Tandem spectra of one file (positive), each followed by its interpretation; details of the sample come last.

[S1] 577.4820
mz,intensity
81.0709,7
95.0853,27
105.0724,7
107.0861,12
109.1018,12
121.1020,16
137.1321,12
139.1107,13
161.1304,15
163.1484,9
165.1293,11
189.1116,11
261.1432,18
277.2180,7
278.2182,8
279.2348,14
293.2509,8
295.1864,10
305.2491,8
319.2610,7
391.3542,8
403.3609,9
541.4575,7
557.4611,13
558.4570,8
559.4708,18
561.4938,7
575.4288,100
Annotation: Ion formula probably C36H65O5+. Retention time: 9.6 min.

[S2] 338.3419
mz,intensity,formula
69.0704,34,C5H9+
71.0865,25,
79.0542,28,C6H7+
81.0702,23,C6H9+
83.0857,72,C6H11+
86.0604,29,C4H8NO+
93.0704,42,C7H9+
95.0852,68,C7H11+
97.0638,38,C6H9O+
97.1008,59,C7H13+
100.0757,60,C5H10NO+
107.0857,50,C8H11+
109.1014,45,C8H13+
111.0803,46,C7H11O+
111.1165,32,C8H15+
114.0904,72,C6H12NO+
121.1008,74,C9H13+
125.0964,44,C8H13O+
128.1064,36,C7H14NO+
135.1155,100,
139.1118,30,C9H15O+
142.1227,24,C8H16NO+
149.1330,49,C11H17+
153.1270,26,C10H17O+
163.1482,37,C12H19+
303.3026,29,
321.3170,36,
338.3425,62,C22H44NO+ (precursor)
Annotation: Composition C22H44NO+; not identified further. Retention time: 10.2 min.

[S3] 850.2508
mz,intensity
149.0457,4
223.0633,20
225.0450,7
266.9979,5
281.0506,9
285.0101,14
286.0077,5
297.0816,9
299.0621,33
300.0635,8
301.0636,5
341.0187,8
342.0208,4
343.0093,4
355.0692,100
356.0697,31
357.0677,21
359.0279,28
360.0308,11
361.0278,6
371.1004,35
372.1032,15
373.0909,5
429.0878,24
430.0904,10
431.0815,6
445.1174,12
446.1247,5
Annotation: Reads as siloxane background ion. Retention time: 10.9 min.

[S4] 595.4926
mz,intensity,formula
83.0867,33,
95.0861,50,C7H11+
97.1014,35,C7H13+
109.1012,45,C8H13+
121.1012,77,C9H13+
123.1169,45,C9H15+
125.0960,46,C8H13O+
139.1122,90,C9H15O+
147.1162,38,C11H15+
151.1108,30,C10H15O+
163.1477,39,C12H19+
165.1277,31,C11H17O+
185.1190,32,
203.1259,56,
245.2271,61,C18H29+
263.2368,100,C18H31O+
277.2164,37,C18H29O2+
279.2323,42,C18H31O2+
281.2468,51,C18H33O2+
299.2564,40,
375.3600,33,
392.3636,30,
405.3729,70,C27H49O2+
406.3757,29,
559.4702,56,C36H63O4+ (loss of 2 H2O)
561.4879,79,
579.4989,48,
593.4755,56,
Annotation: Ion formula probably C36H67O6+. Retention time: 9.7 min.

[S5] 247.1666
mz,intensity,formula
107.0582,13,
117.9585,4,
118.9677,4,
124.0869,100,C6H10N3+
125.0852,4,
135.9699,6,
148.0870,16,C8H10N3+ (loss of C4H9N3)
149.0897,4,
165.1144,13,
Annotation: Ion formula probably C12H19N6+. The call may need more than this one scan. Retention time: 11.3 min.

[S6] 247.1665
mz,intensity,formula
83.0607,4,C4H7N2+
107.0598,6,C6H7N2+
124.0866,100,C6H10N3+
125.0874,13,
148.0862,21,C8H10N3+ (loss of C4H9N3)
165.1134,6,C8H13N4+ (loss of C4H6N2)
Annotation: Ion formula probably C12H19N6+. Retention time: 9.4 min.

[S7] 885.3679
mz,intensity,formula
91.0546,6,C7H7+
119.0854,60,C9H11+
120.0897,6,
357.1310,2,
377.0560,10,
455.1036,8,C27H20O5P+
495.1331,6,
496.1341,2,
531.1309,3,C26H29O8P2+
571.1640,5,
572.1682,3,
611.1987,3,C39H32O5P+
625.5164,2,
649.2115,22,
650.2123,9,
651.2182,2,
689.2426,31,
690.2483,9,
691.2454,3,
729.2720,7,C41H47O8P2+
730.2803,3,
767.2908,52,
768.2927,28,C51H46O3P2+•
769.2959,7,
807.3226,38,C47H53O8P2+ (loss of C6H6)
808.3225,20,
809.3246,5,
885.3676,100,C53H59O8P2+ (precursor)
Annotation: [M+H]+ of C53H58O8P2; best candidate, uncertain: CC(C)(c1ccccc1)c1ccc(OP2(=O)OCC3(CO2)COP(=O)(Oc2ccc(C(C)(C)c4ccccc4)cc2C(C)(C)c2ccccc2)OC3)c(C(C)(C)c2ccccc2)c1. Retention time: 9.6 min.
Structure candidates for C53H58O8P2 [M+H]+, most likely first: CC(C)(c1ccccc1)c1ccc(OP2(=O)OCC3(CO2)COP(=O)(Oc2ccc(C(C)(C)c4ccccc4)cc2C(C)(C)c2ccccc2)OC3)c(C(C)(C)c2ccccc2)c1 (55%); none of these (45%)

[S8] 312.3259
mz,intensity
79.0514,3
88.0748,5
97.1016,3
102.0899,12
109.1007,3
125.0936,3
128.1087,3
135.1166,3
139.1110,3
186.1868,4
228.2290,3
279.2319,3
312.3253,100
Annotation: Ion C20H42NO+, likely [M+H]+ of C20H41NO; structure open. Retention time: 9.7 min.

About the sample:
Source: Homo sapiens
Instrument: maXis
Material: blood plasma
Aids status: non-AIDS
Clinical group: HIV+, Never MDD
Title: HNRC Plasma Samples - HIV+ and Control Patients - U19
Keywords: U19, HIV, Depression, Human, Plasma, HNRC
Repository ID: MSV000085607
